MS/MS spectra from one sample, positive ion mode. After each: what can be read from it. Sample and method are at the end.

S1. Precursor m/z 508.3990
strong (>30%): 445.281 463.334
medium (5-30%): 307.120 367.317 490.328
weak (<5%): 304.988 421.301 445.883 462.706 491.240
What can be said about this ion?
Tentative composition C30H54NO5+. A better scan would help confirm this. Some main peaks are unassigned, so the spectrum may be mixed. It comes off at 1406 s.

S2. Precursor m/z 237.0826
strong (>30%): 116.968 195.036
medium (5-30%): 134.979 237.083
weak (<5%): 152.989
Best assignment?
Probably not a sample metabolite as such: calcium adduct ion, CaC8H21O3S+. (p = 0.93). It comes off at 1438 s.

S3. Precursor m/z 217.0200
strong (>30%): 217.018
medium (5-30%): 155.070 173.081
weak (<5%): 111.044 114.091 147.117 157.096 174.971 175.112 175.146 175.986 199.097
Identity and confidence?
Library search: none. No confident formula. It comes off at 1487 s.

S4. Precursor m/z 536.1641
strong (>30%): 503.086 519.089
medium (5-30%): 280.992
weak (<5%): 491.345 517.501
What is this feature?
Likely siloxane background ion. A better scan would help confirm this. (p = 0.93). It comes off at 1465 s.

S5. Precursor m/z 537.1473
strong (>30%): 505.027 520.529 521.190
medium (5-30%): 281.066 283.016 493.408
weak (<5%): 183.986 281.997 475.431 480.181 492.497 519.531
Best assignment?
Likely siloxane background ion. A better scan would help confirm this. (p = 0.93). It comes off at 1435 s.

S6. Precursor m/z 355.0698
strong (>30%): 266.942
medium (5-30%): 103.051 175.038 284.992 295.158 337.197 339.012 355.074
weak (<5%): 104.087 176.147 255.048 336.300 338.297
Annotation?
Likely inorganic or metal-containing ion. A better scan would help confirm this. (p = 0.78). It comes off at 1423 s.

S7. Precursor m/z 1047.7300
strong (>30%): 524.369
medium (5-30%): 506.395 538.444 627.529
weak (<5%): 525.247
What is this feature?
The ion is C52H109N2O14P2+. A better scan would help confirm this. Some main peaks are unassigned, so the spectrum may be mixed. It comes off at 1370 s.

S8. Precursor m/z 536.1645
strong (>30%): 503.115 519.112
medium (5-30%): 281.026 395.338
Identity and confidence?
Likely siloxane background ion. A better scan would help confirm this. (p = 0.93). It comes off at 1408 s.

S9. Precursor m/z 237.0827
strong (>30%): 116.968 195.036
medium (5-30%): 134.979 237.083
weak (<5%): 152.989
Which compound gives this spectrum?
Probably not a sample metabolite as such: calcium adduct ion, CaC8H21O3S+. (p = 0.93). It comes off at 1508 s.

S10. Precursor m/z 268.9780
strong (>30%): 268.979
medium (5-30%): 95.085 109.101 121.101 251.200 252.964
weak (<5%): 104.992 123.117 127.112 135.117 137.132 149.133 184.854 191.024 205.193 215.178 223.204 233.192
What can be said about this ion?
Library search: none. No confident formula. It comes off at 1429 s.

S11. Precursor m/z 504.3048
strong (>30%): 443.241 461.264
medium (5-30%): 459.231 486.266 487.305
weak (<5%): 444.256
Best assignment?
Probably LPE 18:0, C23H48NO7P, as [M+Na]+. (p = 0.81). It comes off at 1392 s.
Peak assignments: 461.264: C21H43NaO7P+ (C2H5N lost)

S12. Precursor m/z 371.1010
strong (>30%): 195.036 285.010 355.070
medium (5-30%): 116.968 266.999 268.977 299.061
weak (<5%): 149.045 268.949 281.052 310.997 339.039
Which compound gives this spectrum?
Likely siloxane background ion. (p = 0.95). It comes off at 1447 s.

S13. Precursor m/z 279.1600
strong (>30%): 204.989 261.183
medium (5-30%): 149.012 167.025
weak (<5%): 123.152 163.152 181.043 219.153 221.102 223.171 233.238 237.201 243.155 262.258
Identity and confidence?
Tentative composition C16H23O4+. A better scan would help confirm this. Some main peaks are unassigned, so the spectrum may be mixed. It comes off at 1486 s.

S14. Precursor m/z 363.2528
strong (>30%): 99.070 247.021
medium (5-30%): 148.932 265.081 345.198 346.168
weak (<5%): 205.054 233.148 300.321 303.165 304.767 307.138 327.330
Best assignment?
The ion is C22H35O4+. A better scan would help confirm this. Some main peaks are unassigned, so the spectrum may be mixed. It comes off at 1474 s.

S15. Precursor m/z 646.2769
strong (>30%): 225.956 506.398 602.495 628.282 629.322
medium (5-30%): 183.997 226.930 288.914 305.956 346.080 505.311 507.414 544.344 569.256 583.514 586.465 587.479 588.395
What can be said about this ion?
Tentative composition C32H44N3O9S+. A better scan would help confirm this. Some main peaks are unassigned, so the spectrum may be mixed. It comes off at 1366 s.

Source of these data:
Organism: Mus musculus
Acquired on: LTQ Orbitrap Velos
Material: lung
Time: 1 days
Method: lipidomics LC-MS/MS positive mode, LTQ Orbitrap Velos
Treatment: mock infection (PBS)
Data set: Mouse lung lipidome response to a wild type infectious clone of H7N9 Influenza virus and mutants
